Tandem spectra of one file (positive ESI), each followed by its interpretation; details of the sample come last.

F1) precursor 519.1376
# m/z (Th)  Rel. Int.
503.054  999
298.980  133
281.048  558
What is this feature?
Likely siloxane background ion. This scan alone may not settle the call. Eluted at 666 s.

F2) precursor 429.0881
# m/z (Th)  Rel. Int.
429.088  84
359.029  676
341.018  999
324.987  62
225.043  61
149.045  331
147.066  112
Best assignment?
Likely siloxane background ion. Eluted at 615 s.

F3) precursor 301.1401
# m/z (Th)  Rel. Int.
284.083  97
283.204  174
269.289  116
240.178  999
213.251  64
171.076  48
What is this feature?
Composition C16H22NaO4+; not identified further. This scan alone may not settle the call. Eluted at 728 s.

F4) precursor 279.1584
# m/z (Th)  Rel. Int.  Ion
149.023  999  C8H5O3+ (C8H18O lost)
Which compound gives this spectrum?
[M+H]+ of C16H22O4; a weak lead is Dibutyl phthalate, CCCCOC(=O)c1ccccc1C(=O)OCCCC or something close to it. Likely class: Benzene and substituted derivatives. Eluted at 669 s.
Candidates for C16H22O4 [M+H]+, with the chance of each: Dibutyl phthalate, CCCCOC(=O)c1ccccc1C(=O)OCCCC 0.52 | Diisobutyl phthalate, CC(C)COC(=O)c1ccccc1C(=O)OCC(C)C 0.07 | MEHP, CCCCC(CC)COC(=O)c1ccccc1C(=O)O 0.05 | something else 0.36

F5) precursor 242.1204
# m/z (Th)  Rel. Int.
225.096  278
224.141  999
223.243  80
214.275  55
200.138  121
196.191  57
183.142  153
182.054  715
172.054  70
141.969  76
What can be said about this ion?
Best ion formula, uncertain: C12H20NO2S+. This scan alone may not settle the call. Some main peaks are unassigned, so the spectrum may be mixed. Eluted at 629 s.

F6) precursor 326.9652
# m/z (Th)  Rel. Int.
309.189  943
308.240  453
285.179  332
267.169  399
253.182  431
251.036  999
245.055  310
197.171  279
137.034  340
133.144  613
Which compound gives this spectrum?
No confident match or formula. Eluted at 672 s.

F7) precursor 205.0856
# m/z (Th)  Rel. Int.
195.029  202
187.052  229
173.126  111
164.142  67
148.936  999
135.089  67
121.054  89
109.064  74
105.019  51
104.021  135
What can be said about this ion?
Best ion formula, uncertain: C12H13O3+. This scan alone may not settle the call. Some main peaks are unassigned, so the spectrum may be mixed. Eluted at 675 s.

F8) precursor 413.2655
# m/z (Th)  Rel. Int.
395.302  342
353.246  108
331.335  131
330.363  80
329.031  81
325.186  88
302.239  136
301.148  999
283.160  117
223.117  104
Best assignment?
Best ion formula, uncertain: C24H38NaO4+. Eluted at 652 s.

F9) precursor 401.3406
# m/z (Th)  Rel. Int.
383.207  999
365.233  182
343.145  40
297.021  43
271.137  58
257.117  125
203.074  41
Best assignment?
Composition C27H45O2+; not identified further. This scan alone may not settle the call. Some main peaks are unassigned, so the spectrum may be mixed. Eluted at 691 s.

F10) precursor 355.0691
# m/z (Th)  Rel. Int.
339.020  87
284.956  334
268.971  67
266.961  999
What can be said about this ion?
Likely siloxane background ion. This scan alone may not settle the call. Eluted at 667 s.

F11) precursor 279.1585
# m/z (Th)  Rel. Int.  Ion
149.023  999  C8H5O3+ (C8H18O lost)
Which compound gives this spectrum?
[M+H]+ of C16H22O4; a weak lead is Dibutyl phthalate, CCCCOC(=O)c1ccccc1C(=O)OCCCC or something close to it. Eluted at 632 s.
Candidates for C16H22O4 [M+H]+, with the chance of each: Dibutyl phthalate, CCCCOC(=O)c1ccccc1C(=O)OCCCC 0.52 | Diisobutyl phthalate, CC(C)COC(=O)c1ccccc1C(=O)OCC(C)C 0.07 | MEHP, CCCCC(CC)COC(=O)c1ccccc1C(=O)O 0.05 | something else 0.36

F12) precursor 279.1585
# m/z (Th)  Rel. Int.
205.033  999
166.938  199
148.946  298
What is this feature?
Best ion formula, uncertain: C16H23O4+. Some main peaks are unassigned, so the spectrum may be mixed. Eluted at 705 s.

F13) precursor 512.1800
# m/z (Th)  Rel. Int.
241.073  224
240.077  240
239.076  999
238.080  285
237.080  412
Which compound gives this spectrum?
Not annotated. Eluted at 724 s.

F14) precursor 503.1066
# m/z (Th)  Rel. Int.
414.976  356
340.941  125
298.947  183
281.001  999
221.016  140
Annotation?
Best ion formula, uncertain: C19H22Cl2N8NaO3+. This scan alone may not settle the call. Eluted at 669 s.

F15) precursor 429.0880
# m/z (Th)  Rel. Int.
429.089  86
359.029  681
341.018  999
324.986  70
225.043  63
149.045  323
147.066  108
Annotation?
Likely siloxane background ion. Eluted at 664 s.

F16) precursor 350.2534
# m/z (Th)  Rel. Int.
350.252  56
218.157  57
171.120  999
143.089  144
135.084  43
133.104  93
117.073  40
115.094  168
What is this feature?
Ranked ion formulas (unconfirmed): C18H40NOS2+, score 0.16. Eluted at 657 s.

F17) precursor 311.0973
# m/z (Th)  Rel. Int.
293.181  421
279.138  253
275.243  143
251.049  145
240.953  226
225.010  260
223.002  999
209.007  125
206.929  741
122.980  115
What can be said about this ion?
Likely siloxane background ion. This scan alone may not settle the call. Eluted at 727 s.

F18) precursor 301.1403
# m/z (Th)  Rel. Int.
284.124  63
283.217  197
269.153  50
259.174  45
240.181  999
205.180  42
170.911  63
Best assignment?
Composition C16H22NaO4+; not identified further. Another ion of the same compound would help confirm this. Eluted at 683 s.

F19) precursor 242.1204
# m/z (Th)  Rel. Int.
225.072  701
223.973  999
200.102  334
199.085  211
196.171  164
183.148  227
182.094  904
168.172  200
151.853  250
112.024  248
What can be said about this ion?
Best ion formula, uncertain: C12H20NO2S+. This scan alone may not settle the call. Some main peaks are unassigned, so the spectrum may be mixed. Eluted at 689 s.

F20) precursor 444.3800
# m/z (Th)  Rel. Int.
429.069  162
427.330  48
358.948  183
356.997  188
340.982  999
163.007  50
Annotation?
Likely siloxane background ion. This scan alone may not settle the call. Eluted at 616 s.

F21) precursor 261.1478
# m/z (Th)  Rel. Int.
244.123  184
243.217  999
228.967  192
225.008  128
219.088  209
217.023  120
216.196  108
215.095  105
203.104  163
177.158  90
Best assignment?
Best ion formula, uncertain: C16H21O3+. Another ion of the same compound would help confirm this. Some main peaks are unassigned, so the spectrum may be mixed. Eluted at 701 s.

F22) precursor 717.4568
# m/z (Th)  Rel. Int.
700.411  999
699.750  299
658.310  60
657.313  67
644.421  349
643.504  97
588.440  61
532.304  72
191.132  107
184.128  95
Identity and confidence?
Best ion formula, uncertain: C42H61N4O6+. This scan alone may not settle the call. Some main peaks are unassigned, so the spectrum may be mixed. Eluted at 639 s.

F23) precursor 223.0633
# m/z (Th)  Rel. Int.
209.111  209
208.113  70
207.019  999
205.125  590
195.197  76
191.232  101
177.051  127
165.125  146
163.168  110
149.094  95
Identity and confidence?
Likely siloxane background ion. This scan alone may not settle the call. Eluted at 731 s.

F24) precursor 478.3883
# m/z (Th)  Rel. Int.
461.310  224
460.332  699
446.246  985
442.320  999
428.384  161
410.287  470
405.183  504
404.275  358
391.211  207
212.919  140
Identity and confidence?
Best ion formula, uncertain: C29H52NO4+. This scan alone may not settle the call. Some main peaks are unassigned, so the spectrum may be mixed. Eluted at 707 s.

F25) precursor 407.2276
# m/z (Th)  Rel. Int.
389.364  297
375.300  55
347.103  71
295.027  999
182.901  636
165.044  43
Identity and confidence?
Composition C20H39O4S2+; not identified further. This scan alone may not settle the call. Some main peaks are unassigned, so the spectrum may be mixed. Eluted at 685 s.

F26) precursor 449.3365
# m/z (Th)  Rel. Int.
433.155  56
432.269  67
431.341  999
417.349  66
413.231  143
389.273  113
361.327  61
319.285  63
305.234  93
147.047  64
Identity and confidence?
Best ion formula, uncertain: C26H45N2O4+. This scan alone may not settle the call. Some main peaks are unassigned, so the spectrum may be mixed. Eluted at 705 s.

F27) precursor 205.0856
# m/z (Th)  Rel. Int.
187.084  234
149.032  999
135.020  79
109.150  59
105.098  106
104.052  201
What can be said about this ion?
Best ion formula, uncertain: C12H13O3+. This scan alone may not settle the call. Some main peaks are unassigned, so the spectrum may be mixed. Eluted at 647 s.

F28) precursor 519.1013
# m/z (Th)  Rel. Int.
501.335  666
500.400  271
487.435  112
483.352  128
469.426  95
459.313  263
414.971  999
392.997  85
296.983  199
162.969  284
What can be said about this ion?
Likely siloxane background ion. This scan alone may not settle the call. Eluted at 644 s.

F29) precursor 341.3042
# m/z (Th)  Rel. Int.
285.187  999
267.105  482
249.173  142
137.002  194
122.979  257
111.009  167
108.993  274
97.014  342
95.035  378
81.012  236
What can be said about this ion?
Composition C21H41O3+; not identified further. This scan alone may not settle the call. Some main peaks are unassigned, so the spectrum may be mixed. Eluted at 708 s.

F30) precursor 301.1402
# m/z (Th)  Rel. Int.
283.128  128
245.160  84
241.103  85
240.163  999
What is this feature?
Composition C16H22NaO4+; not identified further. Another ion of the same compound would help confirm this. Eluted at 617 s.

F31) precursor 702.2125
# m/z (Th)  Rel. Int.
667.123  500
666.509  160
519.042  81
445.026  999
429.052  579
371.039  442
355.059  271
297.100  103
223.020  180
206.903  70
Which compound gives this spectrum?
Likely siloxane background ion. This scan alone may not settle the call. Eluted at 711 s.

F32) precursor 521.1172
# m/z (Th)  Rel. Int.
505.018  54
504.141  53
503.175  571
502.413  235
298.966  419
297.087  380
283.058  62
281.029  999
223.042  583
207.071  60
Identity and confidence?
Best ion formula, uncertain: C26H26BrN4O3+. Eluted at 736 s.

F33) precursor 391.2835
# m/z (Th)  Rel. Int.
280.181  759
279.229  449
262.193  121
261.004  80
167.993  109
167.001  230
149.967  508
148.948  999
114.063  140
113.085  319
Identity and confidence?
Best ion formula, uncertain: C24H39O4+. This scan alone may not settle the call. Some main peaks are unassigned, so the spectrum may be mixed. Eluted at 704 s.

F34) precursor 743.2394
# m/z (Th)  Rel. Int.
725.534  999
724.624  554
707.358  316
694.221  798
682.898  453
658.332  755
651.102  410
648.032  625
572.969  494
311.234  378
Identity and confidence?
Best ion formula, uncertain: C33H43O19+. This scan alone may not settle the call. Some main peaks are unassigned, so the spectrum may be mixed. Eluted at 713 s.

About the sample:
Acquired on: LTQ Velos ETD
Study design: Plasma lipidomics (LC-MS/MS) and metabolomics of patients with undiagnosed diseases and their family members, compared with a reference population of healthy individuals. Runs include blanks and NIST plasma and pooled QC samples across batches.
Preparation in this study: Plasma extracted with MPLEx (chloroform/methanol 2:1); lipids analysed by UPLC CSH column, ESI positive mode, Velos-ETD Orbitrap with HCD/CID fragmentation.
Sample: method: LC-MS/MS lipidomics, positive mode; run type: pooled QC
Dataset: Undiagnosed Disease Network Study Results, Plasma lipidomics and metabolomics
